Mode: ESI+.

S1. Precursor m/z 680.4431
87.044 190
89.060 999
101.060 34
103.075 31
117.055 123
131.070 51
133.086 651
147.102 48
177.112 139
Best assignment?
C30H66NO15+; most likely C30H62O15 as [M+NH4]+. No structure assigned. tR 328 s.
Chance of each structure for C30H62O15 [M+NH4]+: 43% CCOCCOCCOCCOCCOCCOCCOCCOCCOCCOCCOCCOCCOCCOCCO | 17% OCCOCCOCCOCCOCCOCCOCCCCOCCOCCOCCOCCOCCOCCOCCO | 40% not listed
Fragment ions: 87.044 = C4H7O2+ | 89.060 = C4H9O2+ | 117.055 = C5H9O3+ | 131.070 = C6H11O3+ | 133.086 = C6H13O3+ | 147.102 = C7H15O3+ | 177.112 = C8H17O4+

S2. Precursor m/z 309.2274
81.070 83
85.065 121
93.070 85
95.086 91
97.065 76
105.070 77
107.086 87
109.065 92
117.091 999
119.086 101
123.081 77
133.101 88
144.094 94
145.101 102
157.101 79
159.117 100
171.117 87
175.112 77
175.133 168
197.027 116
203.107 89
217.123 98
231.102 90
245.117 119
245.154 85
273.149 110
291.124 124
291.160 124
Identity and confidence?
Ion formula probably C15H33O6+. tR 330 s.
Chance of each structure for C15H32O6 [M+H]+: 20% PPG (5), CC(O)COC(C)COC(C)COC(C)COC(C)CO | 4% CC(O)COC(C)COCC(C)OCC(C)OCC(C)O | 76% not listed
Fragment ions: 81.070 = C6H9+ | 85.065 = C5H9O+ | 93.070 = C7H9+ | 95.086 = C7H11+ | 97.065 = C6H9O+ | 105.070 = C8H9+ | 107.086 = C8H11+ | 109.065 = C7H9O+ | 117.091 = C6H13O2+ (C9H20O4 lost) | 119.086 = C9H11+ (C6H22O6 lost) | 123.081 = C8H11O+ (C7H22O5 lost) | 133.101 = C10H13+ (C5H20O6 lost) | 145.101 = C11H13+ (C4H20O6 lost) | 157.101 = C12H13+ (C3H20O6 lost) | 159.117 = C12H15+ (C3H18O6 lost) | 175.133 = C9H19O3+ (C6H14O3 lost)

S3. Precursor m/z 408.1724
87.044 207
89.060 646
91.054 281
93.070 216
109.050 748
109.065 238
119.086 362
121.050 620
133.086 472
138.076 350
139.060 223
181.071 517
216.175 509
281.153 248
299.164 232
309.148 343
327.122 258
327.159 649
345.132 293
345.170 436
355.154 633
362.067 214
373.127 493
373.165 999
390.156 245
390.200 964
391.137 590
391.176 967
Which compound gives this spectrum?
Small ions: 133.086 C6H13O3+, 121.050 C4H9O4+, 119.086 C9H11+, 109.065 C7H9O+, 109.050 C3H9O4+, 93.070 C7H9+, 91.054 C7H7+, 89.060 C4H9O2+, 87.044 C4H7O2+. tR 331 s.

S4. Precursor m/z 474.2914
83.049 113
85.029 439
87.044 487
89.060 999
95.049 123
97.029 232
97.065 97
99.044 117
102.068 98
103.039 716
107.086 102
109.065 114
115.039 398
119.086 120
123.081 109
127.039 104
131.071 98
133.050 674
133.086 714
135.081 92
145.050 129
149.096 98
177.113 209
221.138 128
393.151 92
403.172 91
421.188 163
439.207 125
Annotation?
C20H44NO11+; most likely C20H40O11 as [M+NH4]+. No structure assigned. A better scan would help confirm this. tR 334 s.
Chance of each structure for C20H40O11 [M+NH4]+: 18% CC(=O)OCCOCCOCCOCCOCCOCCOCCOCCOCCO (in silico) | 82% not listed
Fragment ions: 83.049 = C5H7O+ | 85.029 = C4H5O2+ | 87.044 = C4H7O2+ | 89.060 = C4H9O2+ | 95.049 = C6H7O+ | 97.029 = C5H5O2+ | 97.065 = C6H9O+ | 99.044 = C5H7O2+ | 103.039 = C4H7O3+ | 107.086 = C8H11+ | 109.065 = C7H9O+ | 115.039 = C5H7O3+ | 119.086 = C9H11+ | 123.081 = C8H11O+ | 127.039 = C6H7O3+ | 131.071 = C6H11O3+ | 133.050 = C5H9O4+ | 133.086 = C6H13O3+ | 135.081 = C9H11O+ | 145.050 = C6H9O4+ | 149.096 = C10H13O+ | 177.113 = C8H17O4+ | 221.138 = C10H21O5+

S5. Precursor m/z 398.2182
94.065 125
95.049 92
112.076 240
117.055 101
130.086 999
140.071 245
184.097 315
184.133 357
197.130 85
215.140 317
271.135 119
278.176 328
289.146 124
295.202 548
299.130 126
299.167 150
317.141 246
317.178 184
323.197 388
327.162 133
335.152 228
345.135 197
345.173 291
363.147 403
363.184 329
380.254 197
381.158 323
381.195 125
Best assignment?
Composition C20H32NO7+; not identified further. tR 339 s.

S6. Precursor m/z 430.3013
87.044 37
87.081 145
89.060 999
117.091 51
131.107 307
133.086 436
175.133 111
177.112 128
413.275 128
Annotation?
Tentatively CCCOCCOCCOCCOCCOCCOCCOCCOCCO (C19H40O9, [M+NH4]+). tR 339 s.
Chance of each structure for C19H40O9 [M+NH4]+: 55% CCCOCCOCCOCCOCCOCCOCCOCCOCCO | 7% CC(C)OCCOCCOCCOCCOCCOCCOCCOCCO | 38% not listed
Fragment ions: 87.081 = C5H11O+ | 89.060 = C4H9O2+ | 117.091 = C6H13O2+ | 131.107 = C7H15O2+ | 133.086 = C6H13O3+ | 175.133 = C9H19O3+ | 177.112 = C8H17O4+ | 413.275 = C19H41O9+ (NH3 lost)

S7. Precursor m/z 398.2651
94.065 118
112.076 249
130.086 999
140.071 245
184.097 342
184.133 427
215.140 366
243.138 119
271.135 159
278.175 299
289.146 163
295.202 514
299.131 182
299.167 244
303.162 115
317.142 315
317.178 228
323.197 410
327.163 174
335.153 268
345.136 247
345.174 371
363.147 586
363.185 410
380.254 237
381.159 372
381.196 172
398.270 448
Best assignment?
Ion formula probably C20H36N3O5+. tR 340 s.
Fragment ions: 94.065 = C6H8N+ | 112.076 = C6H10NO+ | 130.086 = C6H12NO2+ | 140.071 = C7H10NO2+ | 184.097 = C9H14NO3+ | 184.133 = C10H18NO2+ | 215.140 = C10H19N2O3+ (C10H17NO2 lost) | 278.175 = C16H24NO3+ (C4H12N2O2 lost) | 295.202 = C16H27N2O3+ (C4H9NO2 lost) | 323.197 = C17H27N2O4+ (C3H9NO lost) | 380.254 = C20H34N3O4+ (H2O lost) | 398.270 = C20H36N3O5+ precursor

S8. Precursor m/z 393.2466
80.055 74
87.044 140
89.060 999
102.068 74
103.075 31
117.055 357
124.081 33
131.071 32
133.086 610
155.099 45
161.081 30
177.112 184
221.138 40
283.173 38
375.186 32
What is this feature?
Small ions: 133.086 C6H13O3+, 117.055 C5H9O3+, 89.060 C4H9O2+, 87.044 C4H7O2+. tR 340 s.

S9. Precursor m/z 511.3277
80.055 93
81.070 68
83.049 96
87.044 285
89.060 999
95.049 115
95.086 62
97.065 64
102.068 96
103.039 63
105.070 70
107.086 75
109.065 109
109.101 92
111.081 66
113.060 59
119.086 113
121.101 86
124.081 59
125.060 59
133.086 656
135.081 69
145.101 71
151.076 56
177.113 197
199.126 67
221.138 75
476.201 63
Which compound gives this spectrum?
Small ions: 151.076 C9H11O2+, 145.101 C11H13+, 135.081 C9H11O+, 133.086 C6H13O3+, 125.060 C7H9O2+, 119.086 C9H11+, 113.060 C6H9O2+, 111.081 C7H11O+, 109.101 C8H13+, 109.065 C7H9O+, 107.086 C8H11+, 105.070 C8H9+, 103.039 C4H7O3+, 97.065 C6H9O+, 95.086 C7H11+, 95.049 C6H7O+, 89.060 C4H9O2+, 87.044 C4H7O2+, 83.049 C5H7O+, 81.070 C6H9+. Formula candidates: C28H47O8+, score 0.50. tR 341 s.

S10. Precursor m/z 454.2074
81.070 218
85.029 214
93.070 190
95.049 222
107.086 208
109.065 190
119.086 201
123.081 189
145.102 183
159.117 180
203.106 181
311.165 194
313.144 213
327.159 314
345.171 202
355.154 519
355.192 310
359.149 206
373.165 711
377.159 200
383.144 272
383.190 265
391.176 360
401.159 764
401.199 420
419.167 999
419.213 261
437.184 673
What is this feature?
C22H32NO9+; most likely C22H28O9 as [M+NH4]+. No structure assigned. tR 343 s.
Fragment ions: 81.070 = C6H9+ | 85.029 = C4H5O2+ | 93.070 = C7H9+ | 95.049 = C6H7O+ | 107.086 = C8H11+ | 109.065 = C7H9O+ | 119.086 = C9H11+ | 123.081 = C8H11O+ | 145.102 = C11H13+ | 159.117 = C12H15+ | 203.106 = C13H15O2+ | 311.165 = C20H23O3+ (C2H9NO6 lost) | 313.144 = C19H21O4+ (C3H11NO5 lost) | 327.159 = C20H23O4+ (C2H9NO5 lost) | 345.171 = C20H25O5+ (C2H7NO4 lost) | 355.154 = C21H23O5+ (CH9NO4 lost) | 359.149 = C20H23O6+ (C2H9NO3 lost) | 373.165 = C21H25O6+ (CH7NO3 lost) | 377.159 = C20H25O7+ (C2H7NO2 lost) | 391.176 = C21H27O7+ (CH5NO2 lost) | 401.159 = C22H25O7+ (2 H2O + NH3 lost)

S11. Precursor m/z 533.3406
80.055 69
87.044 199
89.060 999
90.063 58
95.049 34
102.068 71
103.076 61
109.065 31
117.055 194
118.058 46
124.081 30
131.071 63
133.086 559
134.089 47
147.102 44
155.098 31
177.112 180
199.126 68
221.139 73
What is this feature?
Small ions: 133.086 C6H13O3+, 131.071 C6H11O3+, 117.055 C5H9O3+, 103.076 C5H11O2+, 89.060 C4H9O2+, 87.044 C4H7O2+. tR 345 s.

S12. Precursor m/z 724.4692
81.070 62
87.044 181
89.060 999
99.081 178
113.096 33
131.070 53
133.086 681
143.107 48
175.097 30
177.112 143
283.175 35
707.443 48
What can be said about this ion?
Ion formula probably C32H70NO16+. tR 347 s.
Chance of each structure for C32H66O16 [M+NH4]+: 11% OCCOCCOCCOCCOCCOCCOCCOCCCCOCCOCCOCCOCCOCCOCCOCCO (in silico) | 4% CCOCCOCCOCCOCCOCCOCCOCCOCCOCCOCCOCCOCCOCCOCCOCCO | 85% not listed
Fragment ions: 81.070 = C6H9+ | 87.044 = C4H7O2+ | 89.060 = C4H9O2+ | 99.081 = C6H11O+ | 131.070 = C6H11O3+ | 133.086 = C6H13O3+ | 143.107 = C8H15O2+ | 177.112 = C8H17O4+ | 707.443 = C32H67O16+ (NH3 lost)

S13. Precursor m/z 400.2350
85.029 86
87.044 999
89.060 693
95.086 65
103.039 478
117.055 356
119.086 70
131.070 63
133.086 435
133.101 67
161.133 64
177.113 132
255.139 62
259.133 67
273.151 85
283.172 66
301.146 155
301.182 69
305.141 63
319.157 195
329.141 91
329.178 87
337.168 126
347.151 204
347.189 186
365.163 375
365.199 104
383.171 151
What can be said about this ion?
Small ions: 161.133 C12H17+, 133.101 C10H13+, 133.086 C6H13O3+, 131.070 C6H11O3+, 119.086 C9H11+, 117.055 C5H9O3+, 103.039 C4H7O3+, 95.086 C7H11+, 89.060 C4H9O2+, 87.044 C4H7O2+, 85.029 C4H5O2+. tR 348 s.

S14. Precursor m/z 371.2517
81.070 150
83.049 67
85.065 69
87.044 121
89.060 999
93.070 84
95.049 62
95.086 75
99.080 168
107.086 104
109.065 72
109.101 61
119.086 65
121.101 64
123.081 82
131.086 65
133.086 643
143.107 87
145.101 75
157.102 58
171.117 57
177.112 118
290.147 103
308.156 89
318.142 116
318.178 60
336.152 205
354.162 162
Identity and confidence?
Small ions: 171.117 C13H15+, 157.102 C12H13+, 145.101 C11H13+, 143.107 C8H15O2+, 133.086 C6H13O3+, 131.086 C10H11+, 123.081 C8H11O+, 119.086 C9H11+, 109.101 C8H13+, 109.065 C7H9O+, 107.086 C8H11+, 99.080 C6H11O+, 95.086 C7H11+, 95.049 C6H7O+, 93.070 C7H9+, 89.060 C4H9O2+, 87.044 C4H7O2+, 85.065 C5H9O+, 83.049 C5H7O+, 81.070 C6H9+. tR 352 s.

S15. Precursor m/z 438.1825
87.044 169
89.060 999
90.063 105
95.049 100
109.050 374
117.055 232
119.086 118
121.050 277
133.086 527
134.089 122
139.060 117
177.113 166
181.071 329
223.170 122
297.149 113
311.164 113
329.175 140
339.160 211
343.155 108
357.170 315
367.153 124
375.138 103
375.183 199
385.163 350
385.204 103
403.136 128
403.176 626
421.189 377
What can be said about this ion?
Small ions: 133.086 C6H13O3+, 121.050 C4H9O4+, 119.086 C9H11+, 117.055 C5H9O3+, 109.050 C3H9O4+, 95.049 C6H7O+, 89.060 C4H9O2+, 87.044 C4H7O2+. tR 353 s.

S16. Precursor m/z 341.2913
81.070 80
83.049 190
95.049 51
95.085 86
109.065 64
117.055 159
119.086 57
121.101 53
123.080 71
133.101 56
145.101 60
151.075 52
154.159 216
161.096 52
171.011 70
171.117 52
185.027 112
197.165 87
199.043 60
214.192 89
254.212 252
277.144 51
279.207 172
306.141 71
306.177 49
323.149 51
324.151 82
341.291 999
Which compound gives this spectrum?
Ion formula probably C18H37N4O2+. A better scan would help confirm this. tR 366 s.
Fragment ions: 81.070 = C6H9+ | 83.049 = C5H7O+ | 95.049 = C6H7O+ | 95.085 = C7H11+ | 109.065 = C7H9O+ | 119.086 = C9H11+ | 123.080 = C8H11O+ | 133.101 = C10H13+ | 145.101 = C11H13+ (C7H24N4O2 lost) | 151.075 = C9H11O2+ (C9H26N4 lost) | 154.159 = C10H20N+ (C8H17N3O2 lost) | 161.096 = C11H13O+ (C7H24N4O lost) | 171.117 = C13H15+ (C5H22N4O2 lost) | 197.165 = C11H21N2O+ (C7H16N2O lost) | 214.192 = C11H24N3O+ (C7H13NO lost) | 254.212 = C15H28NO2+ (C3H9N3 lost) | 341.291 = C18H37N4O2+ precursor

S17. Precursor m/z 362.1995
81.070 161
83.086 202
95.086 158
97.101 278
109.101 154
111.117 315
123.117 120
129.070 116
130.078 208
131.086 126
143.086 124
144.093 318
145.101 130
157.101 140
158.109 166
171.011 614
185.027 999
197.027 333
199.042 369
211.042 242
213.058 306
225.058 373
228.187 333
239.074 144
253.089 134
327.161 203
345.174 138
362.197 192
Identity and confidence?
Precursor loses NH3 to 345.174. Small ions: 157.101 C12H13+, 145.101 C11H13+, 143.086 C11H11+, 131.086 C10H11+, 129.070 C10H9+, 123.117 C9H15+, 111.117 C8H15+, 109.101 C8H13+, 97.101 C7H13+, 95.086 C7H11+, 83.086 C6H11+, 81.070 C6H9+. Formula candidates: C17H32NO5S+, score 0.17. tR 367 s.

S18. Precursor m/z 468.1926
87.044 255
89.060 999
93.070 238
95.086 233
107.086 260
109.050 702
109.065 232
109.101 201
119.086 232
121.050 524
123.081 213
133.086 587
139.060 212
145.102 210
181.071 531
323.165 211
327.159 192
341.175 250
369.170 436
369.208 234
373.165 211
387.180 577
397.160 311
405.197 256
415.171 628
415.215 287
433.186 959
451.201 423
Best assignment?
Small ions: 145.102 C11H13+, 133.086 C6H13O3+, 123.081 C8H11O+, 121.050 C4H9O4+, 119.086 C9H11+, 109.101 C8H13+, 109.065 C7H9O+, 109.050 C3H9O4+, 107.086 C8H11+, 95.086 C7H11+, 93.070 C7H9+, 89.060 C4H9O2+, 87.044 C4H7O2+. tR 371 s.

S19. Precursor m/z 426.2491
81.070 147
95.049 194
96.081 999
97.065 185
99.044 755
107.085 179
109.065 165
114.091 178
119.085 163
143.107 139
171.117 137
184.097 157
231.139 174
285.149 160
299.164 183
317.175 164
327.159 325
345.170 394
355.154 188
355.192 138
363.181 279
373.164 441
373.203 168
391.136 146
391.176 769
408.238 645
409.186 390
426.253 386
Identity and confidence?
Ion formula probably C22H36NO7+. A better scan would help confirm this. tR 373 s.
Fragment ions: 81.070 = C6H9+ | 95.049 = C6H7O+ | 96.081 = C6H10N+ | 97.065 = C6H9O+ | 99.044 = C5H7O2+ | 107.085 = C8H11+ | 109.065 = C7H9O+ | 114.091 = C6H12NO+ | 119.085 = C9H11+ | 143.107 = C8H15O2+ | 171.117 = C13H15+ | 184.097 = C9H14NO3+ | 231.139 = C15H19O2+ (C7H17NO5 lost) | 299.164 = C19H23O3+ (C3H13NO4 lost) | 317.175 = C19H25O4+ (C3H11NO3 lost) | 327.159 = C20H23O4+ (C2H13NO3 lost) | 345.170 = C20H25O5+ (C2H11NO2 lost) | 355.192 = C22H27O4+ (H9NO3 lost) | 363.181 = C20H27O6+ (C2H9NO lost) | 408.238 = C22H34NO6+ (H2O lost) | 426.253 = C22H36NO7+ precursor

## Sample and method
Source given for the study: environmental samples
Acquired on: Q Exactive
Study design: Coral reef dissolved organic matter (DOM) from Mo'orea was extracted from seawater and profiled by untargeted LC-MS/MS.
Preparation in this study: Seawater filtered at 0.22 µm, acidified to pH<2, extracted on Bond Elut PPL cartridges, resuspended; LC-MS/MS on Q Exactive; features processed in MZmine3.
Setting: coral reef, Mo'orea
Material: seawater DOM (PPL extract)
Method: Q Exactive LC-MS/MS, PPL extract
Title: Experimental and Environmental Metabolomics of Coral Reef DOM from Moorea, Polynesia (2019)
